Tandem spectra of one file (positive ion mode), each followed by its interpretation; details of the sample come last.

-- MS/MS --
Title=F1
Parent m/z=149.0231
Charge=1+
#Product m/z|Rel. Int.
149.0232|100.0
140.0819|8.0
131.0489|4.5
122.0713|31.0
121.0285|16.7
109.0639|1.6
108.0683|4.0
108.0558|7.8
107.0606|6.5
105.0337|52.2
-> No annotation. tR 512 s.

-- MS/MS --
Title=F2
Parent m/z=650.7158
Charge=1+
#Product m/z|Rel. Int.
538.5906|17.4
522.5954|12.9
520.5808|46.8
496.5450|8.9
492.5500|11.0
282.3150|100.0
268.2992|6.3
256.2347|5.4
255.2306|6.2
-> Unassigned. tR 526 s.

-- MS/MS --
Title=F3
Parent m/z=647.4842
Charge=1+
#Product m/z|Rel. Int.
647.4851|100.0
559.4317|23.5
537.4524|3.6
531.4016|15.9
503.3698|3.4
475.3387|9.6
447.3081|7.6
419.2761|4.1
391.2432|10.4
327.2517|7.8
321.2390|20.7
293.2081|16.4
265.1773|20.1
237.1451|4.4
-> Unassigned. tR 518 s.

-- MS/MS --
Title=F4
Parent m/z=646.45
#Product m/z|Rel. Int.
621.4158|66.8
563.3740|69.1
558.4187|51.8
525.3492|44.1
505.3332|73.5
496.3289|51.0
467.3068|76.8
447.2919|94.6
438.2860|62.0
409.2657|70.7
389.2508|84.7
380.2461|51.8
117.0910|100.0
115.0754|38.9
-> Fragments with one fitting formula: 117.0910 C6H13O2+, 115.0754 C6H11O2+. tR 513 s.

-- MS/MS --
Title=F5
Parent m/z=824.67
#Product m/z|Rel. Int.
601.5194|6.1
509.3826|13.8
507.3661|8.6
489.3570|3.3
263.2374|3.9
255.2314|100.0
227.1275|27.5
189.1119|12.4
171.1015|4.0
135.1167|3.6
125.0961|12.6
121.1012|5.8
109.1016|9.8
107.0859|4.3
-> Fragments with one fitting formula: 125.0961 C8H13O+, 121.1012 C9H13+, 109.1016 C8H13+. tR 522 s.

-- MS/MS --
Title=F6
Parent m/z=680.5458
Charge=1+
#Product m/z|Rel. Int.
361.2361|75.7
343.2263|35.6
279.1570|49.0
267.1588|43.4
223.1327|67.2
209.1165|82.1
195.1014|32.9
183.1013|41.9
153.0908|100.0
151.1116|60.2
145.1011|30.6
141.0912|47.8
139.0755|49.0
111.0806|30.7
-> Fragments with one fitting formula: 151.1116 C10H15O+, 145.1011 C11H13+, 141.0912 C8H13O2+, 139.0755 C8H11O2+, 111.0806 C7H11O+. tR 512 s.

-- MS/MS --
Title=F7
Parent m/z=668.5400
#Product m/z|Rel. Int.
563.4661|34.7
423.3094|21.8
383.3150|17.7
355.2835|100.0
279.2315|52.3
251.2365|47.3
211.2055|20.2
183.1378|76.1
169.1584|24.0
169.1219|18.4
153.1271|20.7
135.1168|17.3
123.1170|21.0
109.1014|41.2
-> Fragments with one fitting formula: 153.1271 C10H17O+, 135.1168 C10H15+, 123.1170 C9H15+, 109.1014 C8H13+. tR 522 s.

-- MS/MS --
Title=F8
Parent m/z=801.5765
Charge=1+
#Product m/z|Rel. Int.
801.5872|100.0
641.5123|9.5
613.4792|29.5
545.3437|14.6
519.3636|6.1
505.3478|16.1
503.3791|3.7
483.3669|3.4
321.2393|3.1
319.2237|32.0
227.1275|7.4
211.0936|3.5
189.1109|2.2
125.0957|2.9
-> Fragments with one fitting formula: 125.0957 C8H13O+. tR 526 s.

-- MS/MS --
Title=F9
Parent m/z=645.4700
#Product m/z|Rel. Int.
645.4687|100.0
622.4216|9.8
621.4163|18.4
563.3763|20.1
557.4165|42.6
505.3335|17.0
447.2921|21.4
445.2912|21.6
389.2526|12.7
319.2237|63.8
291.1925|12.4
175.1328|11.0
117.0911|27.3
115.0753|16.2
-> Fragments with one fitting formula: 117.0911 C6H13O2+, 115.0753 C6H11O2+. tR 510 s.

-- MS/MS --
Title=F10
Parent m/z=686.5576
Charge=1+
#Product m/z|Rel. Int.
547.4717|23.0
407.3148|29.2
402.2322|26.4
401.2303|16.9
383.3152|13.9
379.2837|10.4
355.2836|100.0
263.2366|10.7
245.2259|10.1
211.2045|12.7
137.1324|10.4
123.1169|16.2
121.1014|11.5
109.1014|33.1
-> Fragments with one fitting formula: 137.1324 C10H17+, 123.1169 C9H15+, 121.1014 C9H13+, 109.1014 C8H13+. tR 516 s.

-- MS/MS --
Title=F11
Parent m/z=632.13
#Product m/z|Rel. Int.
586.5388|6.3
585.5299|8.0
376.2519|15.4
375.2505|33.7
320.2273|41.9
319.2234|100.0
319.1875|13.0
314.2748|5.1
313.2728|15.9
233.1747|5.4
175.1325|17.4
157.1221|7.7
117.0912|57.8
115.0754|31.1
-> Fragments with one fitting formula: 157.1221 C9H17O2+, 117.0912 C6H13O2+, 115.0754 C6H11O2+. tR 515 s.

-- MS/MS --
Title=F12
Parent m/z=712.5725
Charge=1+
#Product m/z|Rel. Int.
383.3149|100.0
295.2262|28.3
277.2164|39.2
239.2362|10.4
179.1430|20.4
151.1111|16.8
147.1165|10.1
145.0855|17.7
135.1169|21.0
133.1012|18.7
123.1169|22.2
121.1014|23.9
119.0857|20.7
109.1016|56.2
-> Fragments with one fitting formula: 147.1165 C11H15+, 135.1169 C10H15+, 133.1012 C10H13+, 123.1169 C9H15+, 121.1014 C9H13+, 119.0857 C9H11+, 109.1016 C8H13+. tR 511 s.

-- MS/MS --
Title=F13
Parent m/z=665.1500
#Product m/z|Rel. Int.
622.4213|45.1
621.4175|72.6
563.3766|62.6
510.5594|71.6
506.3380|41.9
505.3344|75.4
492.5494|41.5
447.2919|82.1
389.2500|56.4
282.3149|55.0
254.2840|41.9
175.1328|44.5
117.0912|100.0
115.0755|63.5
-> Fragments with one fitting formula: 117.0912 C6H13O2+, 115.0755 C6H11O2+. tR 522 s.

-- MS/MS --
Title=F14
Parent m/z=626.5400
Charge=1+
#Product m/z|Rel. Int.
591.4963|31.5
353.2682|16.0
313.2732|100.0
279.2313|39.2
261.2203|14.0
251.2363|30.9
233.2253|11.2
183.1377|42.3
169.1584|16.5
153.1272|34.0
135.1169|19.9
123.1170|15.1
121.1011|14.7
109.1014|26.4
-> Fragments with one fitting formula: 169.1584 C11H21O+, 153.1272 C10H17O+, 135.1169 C10H15+, 123.1170 C9H15+, 121.1011 C9H13+, 109.1014 C8H13+. tR 515 s.

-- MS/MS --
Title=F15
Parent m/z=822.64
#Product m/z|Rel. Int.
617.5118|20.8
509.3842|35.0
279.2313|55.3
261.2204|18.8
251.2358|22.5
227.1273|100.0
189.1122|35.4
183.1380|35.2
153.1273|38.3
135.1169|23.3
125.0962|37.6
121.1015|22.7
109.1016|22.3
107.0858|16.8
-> Fragments with one fitting formula: 153.1273 C10H17O+, 135.1169 C10H15+, 125.0962 C8H13O+, 121.1015 C9H13+, 109.1016 C8H13+, 107.0858 C8H11+. tR 523 s.

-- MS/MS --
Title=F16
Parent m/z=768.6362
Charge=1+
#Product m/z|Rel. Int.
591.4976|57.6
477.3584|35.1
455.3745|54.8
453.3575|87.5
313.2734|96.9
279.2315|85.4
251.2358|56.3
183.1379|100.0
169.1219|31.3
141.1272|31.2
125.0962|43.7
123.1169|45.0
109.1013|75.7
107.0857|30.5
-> Fragments with one fitting formula: 141.1272 C9H17O+, 125.0962 C8H13O+, 123.1169 C9H15+, 109.1013 C8H13+, 107.0857 C8H11+. tR 526 s.

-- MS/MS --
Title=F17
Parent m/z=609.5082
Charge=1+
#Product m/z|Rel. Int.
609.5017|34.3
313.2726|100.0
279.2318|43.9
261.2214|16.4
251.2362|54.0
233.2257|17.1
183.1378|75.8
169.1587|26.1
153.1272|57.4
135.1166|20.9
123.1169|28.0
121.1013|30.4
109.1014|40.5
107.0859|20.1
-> Fragments with one fitting formula: 169.1587 C11H21O+, 153.1272 C10H17O+, 135.1166 C10H15+, 123.1169 C9H15+, 121.1013 C9H13+, 109.1014 C8H13+, 107.0859 C8H11+. tR 515 s.

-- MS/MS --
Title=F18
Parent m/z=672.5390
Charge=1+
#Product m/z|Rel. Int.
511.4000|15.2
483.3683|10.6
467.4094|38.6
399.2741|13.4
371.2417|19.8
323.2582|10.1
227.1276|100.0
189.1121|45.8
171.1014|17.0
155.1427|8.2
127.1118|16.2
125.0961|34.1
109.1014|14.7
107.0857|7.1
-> Fragments with one fitting formula: 171.1014 C9H15O3+, 155.1427 C10H19O+, 127.1118 C8H15O+, 125.0961 C8H13O+, 109.1014 C8H13+, 107.0857 C8H11+. tR 515 s.

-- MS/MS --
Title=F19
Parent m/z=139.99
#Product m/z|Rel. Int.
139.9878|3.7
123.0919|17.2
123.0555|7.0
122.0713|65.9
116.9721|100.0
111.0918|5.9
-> No confident match or formula. tR 523 s.

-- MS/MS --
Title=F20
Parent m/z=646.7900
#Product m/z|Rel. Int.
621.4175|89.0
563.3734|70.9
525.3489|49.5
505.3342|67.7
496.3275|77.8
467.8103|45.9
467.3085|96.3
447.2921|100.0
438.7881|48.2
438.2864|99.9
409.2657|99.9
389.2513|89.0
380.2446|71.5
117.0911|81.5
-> Fragments with one fitting formula: 117.0911 C6H13O2+. tR 514 s.

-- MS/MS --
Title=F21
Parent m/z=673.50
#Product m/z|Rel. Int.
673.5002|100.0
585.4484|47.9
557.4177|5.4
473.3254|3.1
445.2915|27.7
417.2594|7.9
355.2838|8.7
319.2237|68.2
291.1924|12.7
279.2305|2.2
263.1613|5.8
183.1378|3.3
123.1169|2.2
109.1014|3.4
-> No annotation. tR 522 s.

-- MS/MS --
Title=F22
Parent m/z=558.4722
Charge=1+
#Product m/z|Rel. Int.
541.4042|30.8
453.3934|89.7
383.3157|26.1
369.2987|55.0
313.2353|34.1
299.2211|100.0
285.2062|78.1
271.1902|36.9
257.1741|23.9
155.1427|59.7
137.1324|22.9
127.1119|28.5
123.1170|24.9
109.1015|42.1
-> Fragments with one fitting formula: 155.1427 C10H19O+, 137.1324 C10H17+, 127.1119 C8H15O+, 123.1170 C9H15+, 109.1015 C8H13+. tR 526 s.

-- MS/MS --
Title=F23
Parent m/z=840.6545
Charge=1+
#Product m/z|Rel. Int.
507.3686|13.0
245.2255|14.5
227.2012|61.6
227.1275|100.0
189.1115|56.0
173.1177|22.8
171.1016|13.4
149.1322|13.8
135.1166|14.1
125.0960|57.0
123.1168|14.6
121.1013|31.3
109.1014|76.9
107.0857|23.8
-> Fragments with one fitting formula: 173.1177 C9H17O3+, 171.1016 C9H15O3+, 149.1322 C11H17+, 135.1166 C10H15+, 125.0960 C8H13O+, 123.1168 C9H15+, 121.1013 C9H13+, 109.1014 C8H13+, 107.0857 C8H11+. tR 511 s.

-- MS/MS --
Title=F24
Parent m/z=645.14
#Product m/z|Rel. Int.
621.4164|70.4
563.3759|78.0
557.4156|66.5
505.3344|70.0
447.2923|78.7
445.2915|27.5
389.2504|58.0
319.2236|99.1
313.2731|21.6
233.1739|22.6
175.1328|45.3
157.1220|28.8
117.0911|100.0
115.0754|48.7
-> Fragments with one fitting formula: 157.1220 C9H17O2+, 117.0911 C6H13O2+, 115.0754 C6H11O2+. tR 510 s.

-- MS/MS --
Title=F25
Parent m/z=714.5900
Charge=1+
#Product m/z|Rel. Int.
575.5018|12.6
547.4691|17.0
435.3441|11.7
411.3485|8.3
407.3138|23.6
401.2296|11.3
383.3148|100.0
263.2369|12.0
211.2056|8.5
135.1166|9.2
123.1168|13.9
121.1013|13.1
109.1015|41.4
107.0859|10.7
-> Fragments with one fitting formula: 135.1166 C10H15+, 123.1168 C9H15+, 121.1013 C9H13+, 109.1015 C8H13+, 107.0859 C8H11+. tR 527 s.

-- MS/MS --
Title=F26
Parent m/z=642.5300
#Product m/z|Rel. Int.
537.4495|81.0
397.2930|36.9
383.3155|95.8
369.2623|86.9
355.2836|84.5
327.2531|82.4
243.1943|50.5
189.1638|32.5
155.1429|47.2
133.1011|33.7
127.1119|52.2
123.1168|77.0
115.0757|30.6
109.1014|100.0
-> Fragments with one fitting formula: 155.1429 C10H19O+, 133.1011 C10H13+, 127.1119 C8H15O+, 123.1168 C9H15+, 115.0757 C6H11O2+, 109.1014 C8H13+. tR 518 s.

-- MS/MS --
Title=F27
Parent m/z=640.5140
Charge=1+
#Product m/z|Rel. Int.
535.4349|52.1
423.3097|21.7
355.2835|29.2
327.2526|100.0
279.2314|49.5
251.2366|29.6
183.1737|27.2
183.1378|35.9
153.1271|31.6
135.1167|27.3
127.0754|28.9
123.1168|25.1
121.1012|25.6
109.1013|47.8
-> Fragments with one fitting formula: 153.1271 C10H17O+, 135.1167 C10H15+, 127.0754 C7H11O2+, 123.1168 C9H15+, 121.1012 C9H13+, 109.1013 C8H13+. tR 511 s.

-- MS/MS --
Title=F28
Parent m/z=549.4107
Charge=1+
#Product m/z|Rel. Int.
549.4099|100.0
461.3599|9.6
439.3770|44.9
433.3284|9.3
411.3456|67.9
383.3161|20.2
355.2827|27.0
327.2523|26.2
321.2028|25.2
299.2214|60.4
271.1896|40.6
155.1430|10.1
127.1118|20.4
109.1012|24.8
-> Fragments with one fitting formula: 155.1430 C10H19O+, 127.1118 C8H15O+, 109.1012 C8H13+. tR 517 s.

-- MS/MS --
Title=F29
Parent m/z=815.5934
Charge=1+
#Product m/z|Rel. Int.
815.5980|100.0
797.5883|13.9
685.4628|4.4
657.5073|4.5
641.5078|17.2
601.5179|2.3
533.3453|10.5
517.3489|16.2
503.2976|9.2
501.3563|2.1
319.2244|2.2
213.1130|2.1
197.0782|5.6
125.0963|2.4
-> Fragments with one fitting formula: 125.0963 C8H13O+. tR 519 s.

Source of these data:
Listed for the study as a whole: Homo sapiens, Felis catus
Mass spectrometer: qExactive
Study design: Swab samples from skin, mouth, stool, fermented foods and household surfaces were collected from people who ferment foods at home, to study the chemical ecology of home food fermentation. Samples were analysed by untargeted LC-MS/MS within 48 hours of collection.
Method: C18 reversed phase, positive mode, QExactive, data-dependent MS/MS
Extract: 70% methanol swab extract
Data set: Fermentation Festival Samples GNPS
Tags: Fermentation
MassIVE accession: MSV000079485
